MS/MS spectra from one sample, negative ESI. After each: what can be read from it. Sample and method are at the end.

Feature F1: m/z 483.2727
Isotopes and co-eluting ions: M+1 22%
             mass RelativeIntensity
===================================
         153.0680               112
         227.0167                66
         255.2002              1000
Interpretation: Tentative composition C22H44O9P-. This scan alone may not settle the call. Much of the strong signal is not assigned to this ion. Retention time: 4822 s. Collision energy 35.

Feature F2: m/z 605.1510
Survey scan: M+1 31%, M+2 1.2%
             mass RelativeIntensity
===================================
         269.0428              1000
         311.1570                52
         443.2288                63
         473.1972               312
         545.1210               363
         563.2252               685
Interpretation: Tentative composition C28H29O15-. This scan alone may not settle the call. Much of the strong signal is not assigned to this ion. Retention time: 4822 s. Collision energy 35.

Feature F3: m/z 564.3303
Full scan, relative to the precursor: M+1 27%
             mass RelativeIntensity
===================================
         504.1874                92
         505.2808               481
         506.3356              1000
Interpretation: Tentative composition C27H51NO9P-. This scan alone may not settle the call. Retention time: 4823 s. Collision energy 35.

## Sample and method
Listed for the study as a whole: Petroselinum crispum, blank sample
MS platform: LTQ-FT (Thermo Fisher Scientific)
Run details: cultivar: Paramount; tissue: shoot; treatment: greenhouse grown; organism: Petroselinum crispum
Title: LC-MS analysis of parsley
Repository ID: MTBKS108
